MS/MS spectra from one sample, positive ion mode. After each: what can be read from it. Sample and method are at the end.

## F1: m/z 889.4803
1. (217.1340,9) = C13H17N2O+
2. (229.1548,25) = C11H21N2O3+
3. (245.1287,10) = C14H17N2O2+
4. (263.1393,8) = C14H19N2O3+
5. (286.1766,10)
6. (360.1919,7) = C19H26N3O4+
7. (383.2288,100)
8. (384.2320,20)
9. (399.2025,5)
10. (530.2971,5)
11. (627.3497,38)
12. (628.3524,13)
13. (889.4812,23) = precursor
Call: Tentatively CCC(C)C(NC(=O)C1CCCN1C(=O)CNC(=O)C1CCCN1C(=O)C(Cc1ccccc1)NC(=O)C1CCCN1C(=O)C(Cc1ccc(O)cc1)NC(=O)C(N)C(C)C)C(=O)O or a related isomer (C46H64N8O10, [M+H]+). Class: Carboxylic acids and derivatives. Estimated probability 0.51. It comes off at 5.0 min.
Ranked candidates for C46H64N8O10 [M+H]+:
38% CCC(C)C(NC(=O)C1CCCN1C(=O)CNC(=O)C1CCCN1C(=O)C(Cc1ccccc1)NC(=O)C1CCCN1C(=O)C(Cc1ccc(O)cc1)NC(=O)C(N)C(C)C)C(=O)O
62% something else

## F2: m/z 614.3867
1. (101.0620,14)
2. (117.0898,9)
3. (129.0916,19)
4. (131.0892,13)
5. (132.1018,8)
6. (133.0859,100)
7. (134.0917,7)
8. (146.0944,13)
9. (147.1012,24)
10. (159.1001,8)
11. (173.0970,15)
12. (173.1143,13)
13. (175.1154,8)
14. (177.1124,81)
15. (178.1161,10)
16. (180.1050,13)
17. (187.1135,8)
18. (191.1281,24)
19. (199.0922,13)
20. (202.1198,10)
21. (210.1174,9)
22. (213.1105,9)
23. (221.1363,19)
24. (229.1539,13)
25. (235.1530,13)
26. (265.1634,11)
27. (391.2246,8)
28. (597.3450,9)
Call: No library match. No confident formula. Fragments with one fitting formula: 129.0916 C7H13O2+. It comes off at 6.9 min.

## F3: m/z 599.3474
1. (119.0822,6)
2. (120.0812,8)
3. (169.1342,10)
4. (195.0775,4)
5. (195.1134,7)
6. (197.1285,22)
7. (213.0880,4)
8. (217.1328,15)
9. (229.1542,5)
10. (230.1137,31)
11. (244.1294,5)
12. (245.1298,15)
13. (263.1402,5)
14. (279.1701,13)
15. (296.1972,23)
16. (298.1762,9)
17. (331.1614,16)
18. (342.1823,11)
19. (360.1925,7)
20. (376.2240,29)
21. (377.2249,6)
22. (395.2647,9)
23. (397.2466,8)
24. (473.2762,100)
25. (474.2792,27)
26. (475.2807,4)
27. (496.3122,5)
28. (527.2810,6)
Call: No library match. No confident formula. Fragments with one fitting formula: 169.1342 C9H17N2O+, 120.0812 C8H10N+. It comes off at 5.2 min.

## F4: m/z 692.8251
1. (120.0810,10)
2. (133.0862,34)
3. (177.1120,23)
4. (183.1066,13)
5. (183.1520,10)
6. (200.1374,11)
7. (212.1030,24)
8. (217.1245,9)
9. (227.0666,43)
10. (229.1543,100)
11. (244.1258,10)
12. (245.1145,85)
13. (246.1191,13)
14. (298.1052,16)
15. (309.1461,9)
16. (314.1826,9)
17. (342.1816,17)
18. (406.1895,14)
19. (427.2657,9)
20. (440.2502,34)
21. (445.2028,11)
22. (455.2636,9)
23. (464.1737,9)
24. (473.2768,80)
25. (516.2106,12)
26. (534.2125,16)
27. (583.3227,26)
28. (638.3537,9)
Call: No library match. No confident formula. Fragments with one fitting formula: 133.0862 C6H13O3+, 120.0810 C8H10N+. Possible markers: 133.0862 (polyethylene glycol unit). It comes off at 6.5 min.

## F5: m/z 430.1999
1. (127.0838,6)
2. (130.0815,5)
3. (144.0793,6)
4. (145.0760,5) = C9H9N2+
5. (158.1167,6)
6. (168.0778,6) = C7H10N3O2+
7. (170.0566,6) = C6H8N3O3+
8. (174.0580,60) = C7H12NO2S+
9. (175.0618,6)
10. (183.1486,12) = C10H19N2O+
11. (199.0907,4) = C9H15N2OS+
12. (200.0635,4)
13. (202.0518,12)
14. (209.1753,4)
15. (211.1407,4)
16. (212.1350,6)
17. (213.0748,5)
18. (229.1550,100) = C11H21N2O3+
19. (230.1632,10)
20. (247.0692,5)
21. (250.1080,4) = C13H16NO4+
22. (285.1636,6) = C14H25N2O2S+
23. (299.1003,5)
24. (335.1676,8)
25. (336.1840,6) = C15H30NO5S+ loss of C4H2N2O
26. (340.1953,5) = C18H30NO3S+ loss of CH2N2O3
27. (349.1649,5)
28. (382.1937,5)
Call: Tentative composition C19H32N3O6S+. Class: Carboxylic acids and derivatives. Estimated probability 0.74. It comes off at 6.3 min.

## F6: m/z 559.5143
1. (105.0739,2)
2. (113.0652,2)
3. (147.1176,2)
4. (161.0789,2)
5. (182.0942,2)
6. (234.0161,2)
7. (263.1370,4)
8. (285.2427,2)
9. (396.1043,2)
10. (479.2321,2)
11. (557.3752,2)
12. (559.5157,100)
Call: Tentative composition C34H68N2NaO2+. This ion alone may not settle the call. It comes off at 11.1 min.

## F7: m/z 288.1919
1. (103.0567,12)
2. (110.0714,66) = C5H8N3+
3. (115.0846,11)
4. (118.0863,45) = C5H12NO2+
5. (120.0802,68) = C8H10N+
6. (129.1016,100) = C6H13N2O+
7. (130.0648,14) = C9H8N+
8. (136.0752,9) = C8H10NO+
9. (140.0828,9) = C6H10N3O+
10. (142.1201,11)
11. (147.1133,9) = C6H15N2O2+
12. (156.0776,15) = C6H10N3O2+
13. (157.1031,12)
14. (159.0907,10)
15. (166.0595,13)
16. (170.0602,11)
17. (175.1159,46)
18. (183.1466,18)
19. (185.1017,10)
20. (195.1124,15) = C10H15N2O2+ loss of C3H11NO2
21. (202.1080,21) = C9H16NO4+ loss of C4H10N2
22. (211.0830,10)
23. (215.1390,10) = C10H19N2O3+ loss of C3H7NO
24. (217.1328,11)
25. (229.1527,15)
26. (235.1156,9)
27. (253.1637,9)
28. (271.1733,12)
Call: Ion C13H26N3O4+, likely [M+H]+ of C13H25N3O4; structure open. This scan alone may not settle the call. Estimated probability 0.91. It comes off at 3.9 min.

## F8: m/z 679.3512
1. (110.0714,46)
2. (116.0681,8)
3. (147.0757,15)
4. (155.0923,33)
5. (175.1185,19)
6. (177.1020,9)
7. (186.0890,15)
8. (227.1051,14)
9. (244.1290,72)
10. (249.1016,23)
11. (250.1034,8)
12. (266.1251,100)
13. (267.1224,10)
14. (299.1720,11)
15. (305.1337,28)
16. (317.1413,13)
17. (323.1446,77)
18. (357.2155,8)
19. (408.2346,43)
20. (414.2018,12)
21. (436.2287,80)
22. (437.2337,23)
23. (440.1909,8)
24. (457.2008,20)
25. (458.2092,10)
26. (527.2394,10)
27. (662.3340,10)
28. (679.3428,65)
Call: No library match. No confident formula. Fragments with one fitting formula: 155.0923 C6H11N4O+, 110.0714 C5H8N3+. Possible markers: 110.0714 (histidine immonium). It comes off at 3.4 min.

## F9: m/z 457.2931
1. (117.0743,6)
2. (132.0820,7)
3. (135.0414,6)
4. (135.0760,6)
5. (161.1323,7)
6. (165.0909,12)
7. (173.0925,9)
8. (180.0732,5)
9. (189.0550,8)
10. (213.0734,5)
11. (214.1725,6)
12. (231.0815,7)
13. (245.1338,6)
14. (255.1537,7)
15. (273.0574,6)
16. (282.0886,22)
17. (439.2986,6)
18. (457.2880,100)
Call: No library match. No confident formula. Fragments with one fitting formula: 173.0925 C7H13N2O3+, 161.1323 C12H17+. It comes off at 9.3 min.

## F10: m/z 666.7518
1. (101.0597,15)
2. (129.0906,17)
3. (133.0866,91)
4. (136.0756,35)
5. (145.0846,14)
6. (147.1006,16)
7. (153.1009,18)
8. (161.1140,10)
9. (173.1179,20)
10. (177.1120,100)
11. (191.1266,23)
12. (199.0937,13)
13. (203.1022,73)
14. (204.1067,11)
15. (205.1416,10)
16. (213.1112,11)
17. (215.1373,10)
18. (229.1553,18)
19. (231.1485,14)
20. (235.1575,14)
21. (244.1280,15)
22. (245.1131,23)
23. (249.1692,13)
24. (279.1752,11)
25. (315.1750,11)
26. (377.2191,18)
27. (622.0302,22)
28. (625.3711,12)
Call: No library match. No confident formula. Fragments with one fitting formula: 173.1179 C9H17O3+, 133.0866 C6H13O3+, 101.0597 C5H9O2+. Possible markers: 133.0866 (polyethylene glycol unit). It comes off at 7.4 min.

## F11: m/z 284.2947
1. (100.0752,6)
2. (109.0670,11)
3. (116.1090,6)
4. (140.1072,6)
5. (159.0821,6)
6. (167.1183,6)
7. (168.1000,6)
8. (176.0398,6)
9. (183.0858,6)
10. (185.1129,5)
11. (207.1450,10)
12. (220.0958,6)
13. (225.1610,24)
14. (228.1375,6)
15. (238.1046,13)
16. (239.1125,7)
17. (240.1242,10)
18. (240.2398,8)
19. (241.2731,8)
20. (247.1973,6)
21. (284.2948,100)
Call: Tentative composition C18H38NO+. It comes off at 11.3 min.

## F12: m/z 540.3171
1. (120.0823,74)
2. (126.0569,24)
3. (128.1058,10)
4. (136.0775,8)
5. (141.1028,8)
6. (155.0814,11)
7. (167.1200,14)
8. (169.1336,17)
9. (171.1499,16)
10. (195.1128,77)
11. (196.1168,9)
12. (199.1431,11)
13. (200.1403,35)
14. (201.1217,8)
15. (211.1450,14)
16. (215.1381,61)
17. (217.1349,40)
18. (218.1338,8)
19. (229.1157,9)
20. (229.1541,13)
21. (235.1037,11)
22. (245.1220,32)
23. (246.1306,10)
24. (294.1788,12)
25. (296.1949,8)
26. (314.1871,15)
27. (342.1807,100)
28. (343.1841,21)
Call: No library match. No confident formula. Fragments with one fitting formula: 171.1499 C9H19N2O+, 141.1028 C7H13N2O+. It comes off at 5.1 min.

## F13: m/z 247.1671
1. (109.0699,9)
2. (124.0864,100) = C6H10N3+
3. (125.0899,5)
4. (127.0030,5)
5. (127.0797,6)
6. (132.9994,5)
7. (135.0881,5)
8. (136.0647,9)
9. (148.0865,58) = C8H10N3+ loss of C4H9N3
10. (154.0727,8)
11. (163.0888,5)
12. (164.1073,5)
13. (165.1154,21)
14. (177.1349,5)
15. (184.0440,5)
16. (189.1082,11)
17. (193.1213,5)
18. (230.1401,5) = C12H16N5+ loss of NH3
Call: Tentative composition C12H19N6+. This scan alone may not settle the call. Estimated probability 0.90. It comes off at 9.8 min.

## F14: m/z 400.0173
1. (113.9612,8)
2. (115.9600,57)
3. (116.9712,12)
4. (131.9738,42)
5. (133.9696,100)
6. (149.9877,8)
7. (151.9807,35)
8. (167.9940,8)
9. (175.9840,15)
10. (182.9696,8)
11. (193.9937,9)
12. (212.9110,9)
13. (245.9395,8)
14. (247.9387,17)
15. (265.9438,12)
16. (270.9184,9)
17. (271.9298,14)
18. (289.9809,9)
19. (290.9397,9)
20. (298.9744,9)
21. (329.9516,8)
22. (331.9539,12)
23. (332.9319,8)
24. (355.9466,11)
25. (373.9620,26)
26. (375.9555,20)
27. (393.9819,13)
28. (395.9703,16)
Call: Likely inorganic or metal-containing ion. Estimated probability 0.65. It comes off at 13.5 min.

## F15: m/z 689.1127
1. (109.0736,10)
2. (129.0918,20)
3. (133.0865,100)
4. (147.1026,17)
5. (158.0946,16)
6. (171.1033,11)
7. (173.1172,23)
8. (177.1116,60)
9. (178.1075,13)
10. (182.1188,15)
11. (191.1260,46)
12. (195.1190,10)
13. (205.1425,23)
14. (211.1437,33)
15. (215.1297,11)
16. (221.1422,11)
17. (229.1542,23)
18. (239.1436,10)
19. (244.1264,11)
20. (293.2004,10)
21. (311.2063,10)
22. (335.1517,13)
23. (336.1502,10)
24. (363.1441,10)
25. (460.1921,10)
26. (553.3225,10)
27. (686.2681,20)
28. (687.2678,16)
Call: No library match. No confident formula. Fragments with one fitting formula: 133.0865 C6H13O3+, 129.0918 C7H13O2+. Possible markers: 133.0865 (polyethylene glycol unit). It comes off at 7.3 min.

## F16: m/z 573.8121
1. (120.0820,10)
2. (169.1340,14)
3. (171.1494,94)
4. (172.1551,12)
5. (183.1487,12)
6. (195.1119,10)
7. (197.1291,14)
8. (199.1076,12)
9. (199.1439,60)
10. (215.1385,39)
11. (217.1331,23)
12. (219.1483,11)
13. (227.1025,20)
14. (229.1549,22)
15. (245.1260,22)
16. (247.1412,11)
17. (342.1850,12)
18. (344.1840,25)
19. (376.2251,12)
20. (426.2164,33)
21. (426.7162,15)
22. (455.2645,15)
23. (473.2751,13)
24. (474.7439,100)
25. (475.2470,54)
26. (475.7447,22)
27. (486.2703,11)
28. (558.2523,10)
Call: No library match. No confident formula. Fragments with one fitting formula: 171.1494 C9H19N2O+, 169.1340 C9H17N2O+. It comes off at 5.1 min.

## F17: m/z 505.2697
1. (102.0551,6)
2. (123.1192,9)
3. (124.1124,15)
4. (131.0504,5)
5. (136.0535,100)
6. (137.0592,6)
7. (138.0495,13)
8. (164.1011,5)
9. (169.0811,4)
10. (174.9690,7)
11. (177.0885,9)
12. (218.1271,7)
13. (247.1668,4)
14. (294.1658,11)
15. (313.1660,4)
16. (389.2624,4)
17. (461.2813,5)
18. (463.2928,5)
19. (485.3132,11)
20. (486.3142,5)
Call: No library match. No confident formula. Fragments with one fitting formula: 124.1124 C8H14N+, 102.0551 C4H8NO2+. It comes off at 9.3 min.

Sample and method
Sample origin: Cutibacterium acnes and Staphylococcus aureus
Acquired on: maXis
Study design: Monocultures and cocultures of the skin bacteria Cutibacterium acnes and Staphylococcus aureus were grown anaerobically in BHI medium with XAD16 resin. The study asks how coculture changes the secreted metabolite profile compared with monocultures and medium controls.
This injection: medium: BHI with XAD16; material: culture XAD16 extract; extract: methanol-water (4:1); treatment: coculture; method: C18 reversed phase, maXis Q-TOF, ESI positive; setting: anaerobic; strain: KPA171202 and JE2
Data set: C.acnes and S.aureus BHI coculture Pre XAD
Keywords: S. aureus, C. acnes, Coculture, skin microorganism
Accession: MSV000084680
